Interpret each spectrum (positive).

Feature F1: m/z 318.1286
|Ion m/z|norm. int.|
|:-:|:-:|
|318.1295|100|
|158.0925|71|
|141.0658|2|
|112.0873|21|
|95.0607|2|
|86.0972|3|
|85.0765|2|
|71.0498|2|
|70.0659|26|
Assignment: By mass alone: 158.0925 C6H12N3O2+, 70.0659 C4H8N+. Formula candidates: C12H20N3O7+ (94% of fragment height); C16H20N3O2S+ (94% of fragment height). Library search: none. The spectrum may be mixed. tR 9.5 min.

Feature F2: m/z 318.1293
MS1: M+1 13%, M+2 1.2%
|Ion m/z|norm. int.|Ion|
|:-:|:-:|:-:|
|318.1295|100|C12H20N3O7+ (precursor)|
|158.0925|85|C6H12N3O2+|
|112.0874|21|C5H10N3+|
|95.0610|2||
|84.0815|2||
|84.0449|2||
|72.0815|3||
|70.0659|29|C4H8N+|
Assignment: Tentative composition C12H20N3O7+. The call may need more than this one scan. Confidence 0.53. tR 9.6 min.

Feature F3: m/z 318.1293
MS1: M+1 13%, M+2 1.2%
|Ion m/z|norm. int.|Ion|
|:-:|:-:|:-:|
|318.1295|100|C12H20N3O7+ (precursor)|
|158.0925|73|C6H12N3O2+|
|112.0873|20|C5H10N3+|
|95.0608|2||
|84.0814|2||
|72.0814|2||
|71.0497|2||
|70.0659|26|C4H8N+|
Assignment: Tentative composition C12H20N3O7+. The call may need more than this one scan. Confidence 0.57. tR 9.6 min.

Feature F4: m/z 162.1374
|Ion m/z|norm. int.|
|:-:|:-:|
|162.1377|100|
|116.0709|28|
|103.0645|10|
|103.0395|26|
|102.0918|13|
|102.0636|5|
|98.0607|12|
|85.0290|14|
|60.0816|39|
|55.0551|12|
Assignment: By mass alone: 102.0918 C5H12NO+. Formula: undetermined. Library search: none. The spectrum may be mixed. tR 9.9 min.

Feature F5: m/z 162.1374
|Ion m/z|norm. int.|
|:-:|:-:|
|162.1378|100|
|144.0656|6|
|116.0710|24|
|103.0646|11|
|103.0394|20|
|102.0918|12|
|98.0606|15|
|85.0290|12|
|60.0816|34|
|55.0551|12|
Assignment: Losses from the precursor: C3H9N to 103.0646. By mass alone: 102.0918 C5H12NO+. Formula: undetermined. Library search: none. The spectrum may be mixed. tR 9.9 min.

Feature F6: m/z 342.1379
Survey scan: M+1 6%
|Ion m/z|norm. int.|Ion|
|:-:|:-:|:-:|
|342.1374|37|C12H24NO10+ (precursor)|
|325.1127|22|C12H21O10+ (loss of NH3)|
|307.1021|75|C12H19O9+ (loss of H2O + NH3)|
|289.0918|100|C12H17O8+ (loss of 2 H2O + NH3)|
|271.0809|49|C12H15O7+ (loss of H9NO3)|
|145.0496|49|C6H9O4+|
|127.0393|44|C6H7O3+|
|97.0289|42|C5H5O2+|
|85.0291|46|C4H5O2+|
|69.0343|24|C4H5O+|
Assignment: Likely formula C12H20O10 ([M+NH4]+, ion C12H24NO10+). Confidence 0.87. tR 10.0 min.

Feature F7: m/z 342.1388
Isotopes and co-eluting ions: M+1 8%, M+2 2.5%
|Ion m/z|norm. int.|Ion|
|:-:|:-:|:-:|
|342.1374|34|C12H24NO10+ (precursor)|
|307.1024|93|C12H19O9+ (loss of H2O + NH3)|
|289.0916|100|C12H17O8+ (loss of 2 H2O + NH3)|
|271.0810|58|C12H15O7+ (loss of H9NO3)|
|253.0704|24|C12H13O6+ (loss of H11NO4)|
|223.0601|27|C11H11O5+|
|145.0495|32|C6H9O4+|
|127.0392|34|C6H7O3+|
|97.0288|40|C5H5O2+|
|85.0291|25|C4H5O2+|
Assignment: Likely formula C12H20O10 ([M+NH4]+, ion C12H24NO10+). Confidence 0.87. tR 10.1 min.

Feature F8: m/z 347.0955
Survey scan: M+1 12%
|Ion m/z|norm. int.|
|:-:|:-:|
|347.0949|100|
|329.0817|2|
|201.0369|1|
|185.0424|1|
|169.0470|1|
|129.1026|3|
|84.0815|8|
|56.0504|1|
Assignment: Losses from the precursor: C6H10O4 to 201.0369. By mass alone: 129.1026 C6H13N2O+, 84.0815 C5H10N+, 56.0504 C3H6N+. Formula candidates: C13H16N4NaO6+ (85% of fragment height). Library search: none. tR 10.3 min.

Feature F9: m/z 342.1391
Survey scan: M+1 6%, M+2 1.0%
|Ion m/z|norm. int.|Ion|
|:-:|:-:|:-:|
|307.1015|100|C12H19O9+ (loss of H2O + NH3)|
|289.0917|80|C12H17O8+ (loss of 2 H2O + NH3)|
|271.0812|52|C12H15O7+ (loss of H9NO3)|
|253.0708|20|C12H13O6+ (loss of H11NO4)|
|241.0703|22|C11H13O6+|
|223.0599|26|C11H11O5+|
|177.0547|23|C10H9O3+|
|127.0391|24|C6H7O3+|
|97.0290|37|C5H5O2+|
|81.0342|18|C5H5O+|
Assignment: Likely formula C12H20O10 ([M+NH4]+, ion C12H24NO10+). Confidence 0.87. tR 10.4 min.

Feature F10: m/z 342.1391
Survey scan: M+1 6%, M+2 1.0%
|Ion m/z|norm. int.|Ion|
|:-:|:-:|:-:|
|307.1014|100||
|289.0918|89|C12H17O8+ (loss of 2 H2O + NH3)|
|271.0811|58|C12H15O7+ (loss of H9NO3)|
|265.1172|18||
|253.0708|21|C12H13O6+ (loss of H11NO4)|
|241.0705|19|C11H13O6+|
|223.0600|27|C11H11O5+|
|177.0548|25|C10H9O3+|
|127.0392|25|C6H7O3+|
|97.0290|40|C5H5O2+|
Assignment: Likely formula C12H20O10 ([M+NH4]+, ion C12H24NO10+). Confidence 0.87. tR 10.4 min.

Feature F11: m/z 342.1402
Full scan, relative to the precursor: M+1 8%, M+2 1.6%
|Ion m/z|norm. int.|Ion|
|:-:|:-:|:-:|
|307.1011|100||
|289.0918|85|C12H17O8+ (loss of 2 H2O + NH3)|
|271.0809|52|C12H15O7+ (loss of H9NO3)|
|265.1180|33||
|253.0712|25|C12H13O6+ (loss of H11NO4)|
|241.0706|21|C11H13O6+|
|223.0603|25|C11H11O5+|
|177.0546|21|C10H9O3+|
|127.0391|25|C6H7O3+|
|97.0289|34|C5H5O2+|
Assignment: Likely formula C12H20O10 ([M+NH4]+, ion C12H24NO10+). Confidence 0.87. tR 10.5 min.

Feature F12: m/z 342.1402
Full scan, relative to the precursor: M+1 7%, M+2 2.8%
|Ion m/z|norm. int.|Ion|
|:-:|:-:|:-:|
|307.1008|100||
|289.0916|91|C12H17O8+ (loss of 2 H2O + NH3)|
|271.0812|59|C12H15O7+ (loss of H9NO3)|
|265.1183|46||
|253.0706|20|C12H13O6+ (loss of H11NO4)|
|223.0603|27|C11H11O5+|
|127.0391|28|C6H7O3+|
|97.0290|35|C5H5O2+|
|84.0815|29||
|81.0343|21|C5H5O+|
Assignment: Tentative composition C12H24NO10+. Confidence 0.89. tR 10.6 min.

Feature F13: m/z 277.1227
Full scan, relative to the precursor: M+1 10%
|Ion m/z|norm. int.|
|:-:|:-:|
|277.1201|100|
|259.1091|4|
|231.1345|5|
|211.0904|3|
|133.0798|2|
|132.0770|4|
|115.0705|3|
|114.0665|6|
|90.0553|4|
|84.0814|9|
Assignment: Tentative composition C10H18N3O6+. The selected precursor is its M+1 isotope peak. Confidence 0.74. tR 10.7 min.

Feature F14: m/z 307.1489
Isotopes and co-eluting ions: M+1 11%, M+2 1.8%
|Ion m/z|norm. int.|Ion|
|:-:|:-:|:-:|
|307.1499|100|C12H23N2O7+ (precursor)|
|289.1393|52|C12H21N2O6+ (loss of H2O)|
|271.1280|4|C12H19N2O5+ (loss of 2 H2O)|
|235.1299|4|C9H19N2O5+ (loss of C3H4O2)|
|199.1077|7|C9H15N2O3+|
|135.0918|4|C8H11N2+|
|130.0863|6|C6H12NO2+|
|121.0762|10|C7H9N2+|
|107.0608|10|C6H7N2+|
|84.0814|19|C5H10N+|
Assignment: Likely formula C12H22N2O7 ([M+H]+, ion C12H23N2O7+). A better scan would help confirm this. Confidence 0.77. tR 11.1 min.

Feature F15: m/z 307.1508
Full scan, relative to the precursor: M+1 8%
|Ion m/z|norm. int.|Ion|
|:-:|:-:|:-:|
|307.1500|100|C12H23N2O7+ (precursor)|
|289.1395|48|C12H21N2O6+ (loss of H2O)|
|271.1294|4|C12H19N2O5+ (loss of 2 H2O)|
|261.1441|4|C11H21N2O5+ (loss of CH2O2)|
|235.1293|6|C9H19N2O5+ (loss of C3H4O2)|
|199.1081|5|C9H15N2O3+|
|130.0863|9|C6H12NO2+|
|121.0764|11|C7H9N2+|
|107.0609|9|C6H7N2+|
|84.0815|26|C5H10N+|
Assignment: Likely formula C12H22N2O7 ([M+H]+, ion C12H23N2O7+). A better scan would help confirm this. Confidence 0.77. tR 11.2 min.

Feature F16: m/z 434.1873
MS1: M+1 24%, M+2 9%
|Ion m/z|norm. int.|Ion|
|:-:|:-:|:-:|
|434.1888|100|C17H32N5O4S2+ (precursor)|
|416.1791|4|C17H30N5O3S2+ (loss of H2O)|
|323.1581|5|C12H27N4O2S2+|
|201.0693|3||
|169.0972|6|C8H13N2O2+|
|127.0867|5|C6H11N2O+|
|84.0813|3|C5H10N+|
|74.0065|2|C2H4NS+|
|72.0816|6|C4H10N+|
|70.0659|3|C4H8N+|
Assignment: Likely formula C17H31N5O4S2 ([M+H]+, ion C17H32N5O4S2+). Class: Carboxylic acids and derivatives. Confidence 0.84. tR 11.8 min.

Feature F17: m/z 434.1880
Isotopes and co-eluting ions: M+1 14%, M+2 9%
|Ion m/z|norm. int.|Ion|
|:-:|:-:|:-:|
|434.1891|100|C17H32N5O4S2+ (precursor)|
|416.1784|4|C17H30N5O3S2+ (loss of H2O)|
|323.1570|5|C12H27N4O2S2+|
|201.0692|4|C8H13N2O2S+|
|169.0974|7|C8H13N2O2+|
|127.0867|5|C6H11N2O+|
|99.0562|2|C4H7N2O+|
|84.0815|4|C5H10N+|
|72.0816|7|C4H10N+|
|70.0660|3|C4H8N+|
Assignment: Likely formula C17H31N5O4S2 ([M+H]+, ion C17H32N5O4S2+). Confidence 0.84. tR 11.9 min.

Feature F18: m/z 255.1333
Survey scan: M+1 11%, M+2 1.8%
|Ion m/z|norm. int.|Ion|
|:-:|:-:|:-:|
|255.1338|85|C12H19N2O4+ (precursor)|
|130.0865|55|C6H12NO2+|
|126.0552|42|C6H8NO2+|
|108.0449|17|C6H6NO+|
|84.0815|100|C5H10N+|
|67.0551|5|C5H7+|
|56.0504|6|C3H6N+|
Assignment: Likely formula C12H18N2O4 ([M+H]+, ion C12H19N2O4+). Confidence 0.73. tR 12.0 min.
Structure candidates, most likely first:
12% NC(CCCC[n+]1cc(O)cc(CO)c1)C(=O)O as [M]+
10% Pyridosine, Cc1cc(=O)c(O)cn1CCCCC(N)C(=O)O as [M+H]+
4% Cc1c(O)c(=O)ccn1CCCCC(N)C(=O)O as [M+H]+
74% not listed

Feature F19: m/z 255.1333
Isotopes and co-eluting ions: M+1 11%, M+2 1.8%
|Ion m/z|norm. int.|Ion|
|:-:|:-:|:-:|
|255.1337|91|C12H19N2O4+ (precursor)|
|130.0864|59|C6H12NO2+|
|126.0552|42|C6H8NO2+|
|108.0449|15|C6H6NO+|
|84.0815|100|C5H10N+|
|67.0550|6|C5H7+|
|56.0503|6|C3H6N+|
Assignment: Likely formula C12H18N2O4 ([M+H]+, ion C12H19N2O4+). Confidence 0.73. tR 12.0 min.
Structure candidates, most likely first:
12% NC(CCCC[n+]1cc(O)cc(CO)c1)C(=O)O as [M]+
10% Pyridosine, Cc1cc(=O)c(O)cn1CCCCC(N)C(=O)O as [M+H]+
4% Cc1c(O)c(=O)ccn1CCCCC(N)C(=O)O as [M+H]+
74% not listed

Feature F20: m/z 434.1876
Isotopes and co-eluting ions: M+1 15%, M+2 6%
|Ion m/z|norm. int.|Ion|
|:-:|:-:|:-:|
|434.1889|100|C17H32N5O4S2+ (precursor)|
|416.1785|3|C17H30N5O3S2+ (loss of H2O)|
|323.1570|6|C12H27N4O2S2+|
|201.0690|4|C8H13N2O2S+|
|169.0973|6|C8H13N2O2+|
|127.0869|6|C6H11N2O+|
|84.0815|4|C5H10N+|
|74.0067|3|C2H4NS+|
|72.0816|7|C4H10N+|
|70.0660|4|C4H8N+|
Assignment: Likely formula C17H31N5O4S2 ([M+H]+, ion C17H32N5O4S2+). Confidence 0.83. tR 12.1 min.

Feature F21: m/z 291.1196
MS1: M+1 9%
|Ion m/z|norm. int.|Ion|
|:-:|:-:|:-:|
|291.1195|100|C11H19N2O7+ (precursor)|
|273.1083|85|C11H17N2O6+ (loss of H2O)|
|255.0978|6|C11H15N2O5+ (loss of 2 H2O)|
|237.0870|7|C11H13N2O4+ (loss of 3 H2O)|
|195.0772|6|C9H11N2O3+ (loss of C2H8O4)|
|153.0661|4|C7H9N2O2+|
|130.0867|7|C6H12NO2+|
|129.0661|8|C5H9N2O2+|
|84.0815|8|C5H10N+|
|83.0612|27|C4H7N2+|
Assignment: Likely formula C11H18N2O7 ([M+H]+, ion C11H19N2O7+). Confidence 0.82. tR 12.3 min.

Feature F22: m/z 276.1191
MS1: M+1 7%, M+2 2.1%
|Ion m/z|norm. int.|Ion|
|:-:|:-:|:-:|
|276.1193|100|C10H18N3O6+ (precursor)|
|259.0923|10|C10H15N2O6+ (loss of NH3)|
|258.1086|52|C10H16N3O5+ (loss of H2O)|
|241.0820|21|C10H13N2O5+ (loss of H2O + NH3)|
|240.0982|7|C10H14N3O4+ (loss of 2 H2O)|
|223.0714|5|C10H11N2O4+ (loss of 2 H2O + NH3)|
|130.0501|9|C5H8NO3+|
|84.0451|44|C4H6NO+|
|83.0613|5|C4H7N2+|
|70.0659|15|C4H8N+|
Assignment: Tentatively Gln-Glu, NC(=O)CCC(N)C(=O)NC(CCC(=O)O)C(=O)O or a related isomer (C10H17N3O6, [M+H]+). Confidence 0.52. tR 12.6 min.
Structure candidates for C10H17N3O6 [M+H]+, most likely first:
52% Gln-Glu, NC(=O)CCC(N)C(=O)NC(CCC(=O)O)C(=O)O
48% not listed

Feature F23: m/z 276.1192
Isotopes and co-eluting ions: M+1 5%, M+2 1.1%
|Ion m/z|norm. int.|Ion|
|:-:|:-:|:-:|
|276.1191|100|C10H18N3O6+ (precursor)|
|259.0930|10|C10H15N2O6+ (loss of NH3)|
|258.1086|57|C10H16N3O5+ (loss of H2O)|
|241.0818|22|C10H13N2O5+ (loss of H2O + NH3)|
|240.0981|5|C10H14N3O4+ (loss of 2 H2O)|
|223.0709|7|C10H11N2O4+ (loss of 2 H2O + NH3)|
|130.0500|12|C5H8NO3+|
|84.0451|55|C4H6NO+|
|70.0659|23|C4H8N+|
|56.0505|5|C3H6N+|
Assignment: Tentatively Gln-Glu, NC(=O)CCC(N)C(=O)NC(CCC(=O)O)C(=O)O or a related isomer (C10H17N3O6, [M+H]+). Class: Carboxylic acids and derivatives. Confidence 0.51. tR 12.6 min.
Structure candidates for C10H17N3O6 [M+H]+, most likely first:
51% Gln-Glu, NC(=O)CCC(N)C(=O)NC(CCC(=O)O)C(=O)O
49% not listed

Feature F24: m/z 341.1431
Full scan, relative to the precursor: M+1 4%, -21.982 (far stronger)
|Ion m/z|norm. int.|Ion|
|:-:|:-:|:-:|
|341.1430|100|C12H22N4NaO6+ (precursor)|
|324.1167|16|C12H19N3NaO6+ (loss of NH3)|
|323.1311|1||
|306.1065|1||
|300.3687|2||
|296.1224|5|C11H19N3NaO5+ (loss of CH3NO)|
|226.0783|1||
|159.0714|1||
|78.9564|1||
|78.8821|1||
Assignment: Likely formula C12H22N4O6 ([M+Na]+, ion C12H22N4NaO6+). Class: Carboxylic acids and derivatives. Another ion of the same compound would help confirm this. Confidence 0.76. tR 13.8 min.

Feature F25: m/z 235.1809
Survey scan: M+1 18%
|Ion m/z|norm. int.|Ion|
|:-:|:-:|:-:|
|235.1806|45|C14H23N2O+ (precursor)|
|86.0971|100|C5H12N+|
|58.0660|7|C3H8N+|
Assignment: Likely formula C14H22N2O ([M+H]+, ion C14H23N2O+). Confidence 0.85. tR 15.7 min.
Structure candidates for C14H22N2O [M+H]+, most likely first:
11% 2-(diethylamino)-N-(2-phenylethyl)acetamide, CCN(CC)CC(=O)NCCc1ccccc1
89% not listed

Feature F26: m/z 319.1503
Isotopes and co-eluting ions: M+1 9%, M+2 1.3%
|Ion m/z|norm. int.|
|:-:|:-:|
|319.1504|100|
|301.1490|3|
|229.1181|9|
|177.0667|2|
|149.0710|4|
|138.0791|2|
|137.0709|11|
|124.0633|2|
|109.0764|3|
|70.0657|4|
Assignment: By mass alone: 109.0764 C6H9N2+, 70.0657 C4H8N+. Formula candidates: C13H23N2O7+ (86% of fragment height). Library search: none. tR 19.3 min.

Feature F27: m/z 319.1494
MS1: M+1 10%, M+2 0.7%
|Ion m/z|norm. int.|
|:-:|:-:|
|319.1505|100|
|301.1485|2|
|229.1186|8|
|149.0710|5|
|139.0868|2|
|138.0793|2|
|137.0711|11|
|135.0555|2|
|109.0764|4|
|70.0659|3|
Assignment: Losses from the precursor: C6H12O6 to 139.0868. By mass alone: 139.0868 C7H11N2O+, 109.0764 C6H9N2+, 70.0659 C4H8N+. Formula candidates: C13H23N2O7+ (83% of fragment height). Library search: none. tR 19.4 min.

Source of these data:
Sample origin: Homo sapiens
Instrument: Thermo Q Exactive HF hybrid Orbitrap
Preparation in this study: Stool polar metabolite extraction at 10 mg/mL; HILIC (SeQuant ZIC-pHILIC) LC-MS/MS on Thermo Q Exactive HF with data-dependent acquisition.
Sample: material: feces; clinical group: not peanut allergic (tolerant); allergic infant: Tolerant 8 yrs; chromatography: HILIC; SeQuant ZIC-pHILIC (150 x 2.1 mm,5um)
Title: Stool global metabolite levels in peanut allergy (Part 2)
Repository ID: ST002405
